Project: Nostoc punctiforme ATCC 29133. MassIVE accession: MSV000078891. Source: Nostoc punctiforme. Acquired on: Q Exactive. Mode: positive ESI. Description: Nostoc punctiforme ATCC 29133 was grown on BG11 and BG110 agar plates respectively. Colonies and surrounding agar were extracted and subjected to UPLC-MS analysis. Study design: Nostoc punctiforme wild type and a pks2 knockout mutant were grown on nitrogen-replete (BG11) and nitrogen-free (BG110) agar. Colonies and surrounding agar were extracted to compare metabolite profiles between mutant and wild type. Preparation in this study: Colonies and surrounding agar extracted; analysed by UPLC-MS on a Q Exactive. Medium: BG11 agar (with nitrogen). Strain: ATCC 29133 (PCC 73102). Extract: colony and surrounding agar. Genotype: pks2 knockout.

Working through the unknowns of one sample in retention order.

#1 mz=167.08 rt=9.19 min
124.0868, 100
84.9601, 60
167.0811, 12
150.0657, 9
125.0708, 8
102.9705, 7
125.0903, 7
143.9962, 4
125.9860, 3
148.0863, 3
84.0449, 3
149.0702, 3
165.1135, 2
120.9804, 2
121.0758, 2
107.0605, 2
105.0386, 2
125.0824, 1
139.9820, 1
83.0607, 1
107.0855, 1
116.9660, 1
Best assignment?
Low-mass fragments fit 125.0708 C6H9N2O+. No formula scored well. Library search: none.

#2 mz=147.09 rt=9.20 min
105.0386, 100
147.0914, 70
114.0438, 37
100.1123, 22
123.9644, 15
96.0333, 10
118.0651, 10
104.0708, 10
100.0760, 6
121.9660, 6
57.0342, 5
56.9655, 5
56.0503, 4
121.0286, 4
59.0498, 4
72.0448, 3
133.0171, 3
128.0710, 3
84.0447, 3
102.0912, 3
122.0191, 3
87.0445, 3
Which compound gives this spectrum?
Low-mass fragments fit 118.0651 C8H8N+, 104.0708 C4H10NO2+, 100.0760 C5H10NO+. No formula scored well. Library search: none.

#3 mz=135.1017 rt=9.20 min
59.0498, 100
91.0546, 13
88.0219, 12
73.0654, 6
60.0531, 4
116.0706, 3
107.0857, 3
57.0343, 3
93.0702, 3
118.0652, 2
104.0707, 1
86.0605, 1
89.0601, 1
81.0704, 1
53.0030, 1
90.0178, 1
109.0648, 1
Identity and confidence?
Low-mass fragments fit 73.0654 C4H9O+, 59.0498 C3H7O+. No formula scored well. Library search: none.

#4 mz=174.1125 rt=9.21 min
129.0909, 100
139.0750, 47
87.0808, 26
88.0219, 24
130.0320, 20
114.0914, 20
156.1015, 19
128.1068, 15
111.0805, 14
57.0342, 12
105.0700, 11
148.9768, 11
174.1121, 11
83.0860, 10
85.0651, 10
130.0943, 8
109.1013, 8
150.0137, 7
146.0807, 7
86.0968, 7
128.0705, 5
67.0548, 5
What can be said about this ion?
Low-mass fragments fit 129.0909 C7H13O2+, 128.1068 C7H14NO+, 128.0705 C6H10NO2+, 114.0914 C6H12NO+, 111.0805 C7H11O+, 109.1013 C8H13+, 87.0808 C5H11O+, 86.0968 C5H12N+, 85.0651 C5H9O+, 83.0860 C6H11+, 67.0548 C5H7+, 57.0342 C3H5O+. No formula scored well. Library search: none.

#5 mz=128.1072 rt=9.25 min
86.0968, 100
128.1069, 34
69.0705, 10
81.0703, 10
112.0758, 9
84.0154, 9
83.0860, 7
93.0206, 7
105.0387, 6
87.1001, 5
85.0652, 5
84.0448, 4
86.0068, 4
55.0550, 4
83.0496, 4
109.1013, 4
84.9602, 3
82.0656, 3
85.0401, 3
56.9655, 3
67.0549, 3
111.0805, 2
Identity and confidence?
Low-mass fragments fit 112.0758 C6H10NO+, 86.0968 C5H12N+, 85.0652 C5H9O+, 83.0860 C6H11+, 81.0703 C6H9+, 69.0705 C5H9+. No formula scored well. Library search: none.

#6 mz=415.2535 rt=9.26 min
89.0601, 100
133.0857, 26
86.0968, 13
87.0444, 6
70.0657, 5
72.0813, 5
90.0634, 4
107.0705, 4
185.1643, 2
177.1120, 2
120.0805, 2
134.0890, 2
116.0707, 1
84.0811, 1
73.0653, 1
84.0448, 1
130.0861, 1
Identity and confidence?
Low-mass fragments fit 89.0601 C4H9O2+, 87.0444 C4H7O2+, 86.0968 C5H12N+, 72.0813 C4H10N+, 70.0657 C4H8N+. No formula scored well. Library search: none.

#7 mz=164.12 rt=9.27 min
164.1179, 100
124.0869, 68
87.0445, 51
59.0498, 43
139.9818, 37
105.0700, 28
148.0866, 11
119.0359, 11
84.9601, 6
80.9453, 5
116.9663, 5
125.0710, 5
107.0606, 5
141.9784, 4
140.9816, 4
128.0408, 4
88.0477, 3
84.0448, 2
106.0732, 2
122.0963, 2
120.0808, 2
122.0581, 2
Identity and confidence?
Low-mass fragments fit 124.0869 C6H10N3+, 107.0606 C6H7N2+, 105.0700 C8H9+. No formula scored well. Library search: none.

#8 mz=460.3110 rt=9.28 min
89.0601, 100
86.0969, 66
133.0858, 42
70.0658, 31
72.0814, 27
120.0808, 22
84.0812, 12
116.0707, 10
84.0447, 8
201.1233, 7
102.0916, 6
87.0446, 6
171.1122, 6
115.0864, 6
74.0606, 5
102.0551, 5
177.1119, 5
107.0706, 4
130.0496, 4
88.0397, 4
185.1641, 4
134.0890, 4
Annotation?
Low-mass fragments fit 133.0858 C6H13O3+, 120.0808 C8H10N+, 116.0707 C5H10NO2+, 115.0864 C5H11N2O+, 102.0916 C5H12NO+, 102.0551 C4H8NO2+, 89.0601 C4H9O2+, 87.0446 C4H7O2+, 86.0969 C5H12N+, 84.0812 C5H10N+, 84.0447 C4H6NO+, 74.0606 C3H8NO+, 72.0814 C4H10N+, 70.0658 C4H8N+. No formula scored well. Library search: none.
